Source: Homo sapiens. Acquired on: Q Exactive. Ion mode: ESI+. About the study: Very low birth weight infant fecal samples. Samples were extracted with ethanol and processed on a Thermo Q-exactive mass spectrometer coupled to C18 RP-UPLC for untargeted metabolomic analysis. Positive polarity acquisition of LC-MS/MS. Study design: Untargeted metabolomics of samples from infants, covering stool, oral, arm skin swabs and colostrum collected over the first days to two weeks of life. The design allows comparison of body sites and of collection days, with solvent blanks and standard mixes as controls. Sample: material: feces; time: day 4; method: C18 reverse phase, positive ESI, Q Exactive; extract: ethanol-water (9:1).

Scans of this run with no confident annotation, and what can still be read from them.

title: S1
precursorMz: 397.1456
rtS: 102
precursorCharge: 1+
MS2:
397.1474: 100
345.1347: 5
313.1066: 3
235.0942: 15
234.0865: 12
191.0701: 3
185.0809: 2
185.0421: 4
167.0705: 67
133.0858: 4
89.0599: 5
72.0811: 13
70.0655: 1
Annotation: Tentatively Dihydrosyringin, COc1cc(CCCO)cc(OC)c1OC1OC(CO)C(O)C(O)C1O or a related isomer (C17H26O9, [M+Na]+). Confidence 0.51.
Candidates for C17H26O9 [M+Na]+, with the chance of each: 0.41 Dihydrosyringin, COc1cc(CCCO)cc(OC)c1OC1OC(CO)C(O)C(O)C1O; 0.59 something else
Peak assignments: 89.0599 C4H9O2+; 133.0858 C6H13O3+; 167.0705 C9H11O3+; 185.0421 C6H10NaO5+; 191.0701 C11H11O3+; 234.0865 C11H15NaO4+•; 235.0942 C11H16NaO4+; 397.1474 C17H26NaO9+ (precursor)

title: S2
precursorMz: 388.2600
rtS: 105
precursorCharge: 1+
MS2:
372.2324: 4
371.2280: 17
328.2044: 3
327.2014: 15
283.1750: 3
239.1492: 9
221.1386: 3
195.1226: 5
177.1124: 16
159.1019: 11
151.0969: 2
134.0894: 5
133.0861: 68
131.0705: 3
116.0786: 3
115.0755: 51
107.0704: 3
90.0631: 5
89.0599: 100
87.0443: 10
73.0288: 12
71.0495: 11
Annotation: By mass alone: 159.1019 C8H15O3+, 89.0599 C4H9O2+, 87.0443 C4H7O2+, 73.0288 C3H5O2+, 71.0495 C4H7O+. Tentative formulas, best first: C20H39NO4P+ (score 0.08, explains 68%). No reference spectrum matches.

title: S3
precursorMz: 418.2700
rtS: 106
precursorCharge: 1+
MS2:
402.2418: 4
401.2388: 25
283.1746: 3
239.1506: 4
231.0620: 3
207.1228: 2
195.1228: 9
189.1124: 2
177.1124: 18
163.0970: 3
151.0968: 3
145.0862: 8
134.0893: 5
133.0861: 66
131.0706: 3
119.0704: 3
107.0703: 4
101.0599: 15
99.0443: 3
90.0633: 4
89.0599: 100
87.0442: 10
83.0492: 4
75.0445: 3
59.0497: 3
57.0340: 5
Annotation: By mass alone: 145.0862 C7H13O3+, 101.0599 C5H9O2+, 89.0599 C4H9O2+, 87.0442 C4H7O2+, 57.0340 C3H5O+. Tentative formulas, best first: C19H42NNaO5P+ (score 0.31, explains 82%). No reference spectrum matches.

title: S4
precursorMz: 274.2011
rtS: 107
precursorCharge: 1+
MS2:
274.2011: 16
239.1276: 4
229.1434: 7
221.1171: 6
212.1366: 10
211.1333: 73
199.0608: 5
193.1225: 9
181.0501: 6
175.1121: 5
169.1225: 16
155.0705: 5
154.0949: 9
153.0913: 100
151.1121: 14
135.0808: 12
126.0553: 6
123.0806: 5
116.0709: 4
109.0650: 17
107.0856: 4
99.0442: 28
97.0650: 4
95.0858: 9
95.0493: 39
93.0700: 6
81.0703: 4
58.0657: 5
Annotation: Ion formula probably C14H28NO4+. Confidence 0.72.
Peak assignments: 81.0703 C6H9+; 93.0700 C7H9+; 95.0493 C6H7O+; 95.0858 C7H11+; 97.0650 C6H9O+; 99.0442 C5H7O2+; 107.0856 C8H11+; 109.0650 C7H9O+; 123.0806 C8H11O+; 135.0808 C9H11O+; 169.1225 C10H17O2+; 175.1121 C12H15O+ loss of C2H13NO3; 193.1225 C12H17O2+ loss of C2H11NO2; 211.1333 C12H19O3+ loss of C2H9NO; 229.1434 C12H21O4+ loss of C2H7N; 274.2011 C14H28NO4+ (precursor)

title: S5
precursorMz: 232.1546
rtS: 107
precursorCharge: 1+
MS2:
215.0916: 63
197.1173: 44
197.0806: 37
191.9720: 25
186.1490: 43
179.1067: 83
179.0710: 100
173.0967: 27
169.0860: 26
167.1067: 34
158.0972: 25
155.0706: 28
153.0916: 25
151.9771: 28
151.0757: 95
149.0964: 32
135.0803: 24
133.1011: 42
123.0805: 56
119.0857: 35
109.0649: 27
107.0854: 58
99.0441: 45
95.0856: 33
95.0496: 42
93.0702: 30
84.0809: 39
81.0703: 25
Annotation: Composition C11H22NO4+; not identified further. Confidence 0.94.
Peak assignments: 81.0703 C6H9+; 93.0702 C7H9+; 95.0496 C6H7O+; 95.0856 C7H11+; 99.0441 C5H7O2+; 107.0854 C8H11+; 109.0649 C7H9O+; 119.0857 C9H11+; 123.0805 C8H11O+; 133.1011 C10H13+ loss of CH9NO4; 135.0803 C9H11O+ loss of C2H11NO3; 149.0964 C10H13O+ loss of CH9NO3; 151.0757 C9H11O2+ loss of C2H11NO2; 153.0916 C9H13O2+ loss of C2H9NO2; 155.0706 C8H11O3+ loss of C3H11NO; 167.1067 C10H15O2+ loss of CH7NO2; 169.0860 C9H13O3+ loss of C2H9NO; 179.1067 C11H15O2+ loss of 2 H2O + NH3; 186.1490 C10H20NO2+ loss of CH2O2; 197.1173 C11H17O3+ loss of H2O + NH3

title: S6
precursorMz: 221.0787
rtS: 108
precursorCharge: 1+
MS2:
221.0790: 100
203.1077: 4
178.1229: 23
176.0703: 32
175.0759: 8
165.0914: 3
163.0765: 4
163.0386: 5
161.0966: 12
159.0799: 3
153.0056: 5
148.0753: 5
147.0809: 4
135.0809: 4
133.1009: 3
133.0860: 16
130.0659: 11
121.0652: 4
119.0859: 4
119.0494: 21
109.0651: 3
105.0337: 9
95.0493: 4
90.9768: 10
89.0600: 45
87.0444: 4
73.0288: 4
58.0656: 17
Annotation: Ion formula probably C10H14NaO4+.

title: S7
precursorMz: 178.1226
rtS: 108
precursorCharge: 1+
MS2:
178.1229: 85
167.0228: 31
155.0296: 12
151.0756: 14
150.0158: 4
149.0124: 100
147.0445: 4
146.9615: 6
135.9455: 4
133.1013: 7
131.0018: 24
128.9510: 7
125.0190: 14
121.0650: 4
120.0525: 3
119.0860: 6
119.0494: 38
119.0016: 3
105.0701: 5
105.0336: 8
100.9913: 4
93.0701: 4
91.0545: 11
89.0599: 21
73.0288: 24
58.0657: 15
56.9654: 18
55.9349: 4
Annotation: Ion formula probably C11H16NO+. Some main peaks are unassigned, so the spectrum may be mixed.

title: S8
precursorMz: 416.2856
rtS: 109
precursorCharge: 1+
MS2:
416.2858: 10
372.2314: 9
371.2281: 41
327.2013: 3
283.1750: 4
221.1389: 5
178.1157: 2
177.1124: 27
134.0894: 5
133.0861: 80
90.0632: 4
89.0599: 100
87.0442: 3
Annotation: Likely formula C18H38O9 ([M+NH4]+, ion C18H42NO9+). Confidence 0.84.
Candidates for C18H38O9 [M+NH4]+, with the chance of each: 0.41 3,6,9,12,15,18,21,24-octaoxahexacosan-1-ol, CCOCCOCCOCCOCCOCCOCCOCCOCCO; 0.59 something else
Peak assignments: 89.0599 C4H9O2+; 133.0861 C6H13O3+; 177.1124 C8H17O4+; 221.1389 C10H21O5+; 283.1750 C12H27O7+; 371.2281 C16H35O9+ loss of C2H7N; 416.2858 C18H42NO9+ (precursor)
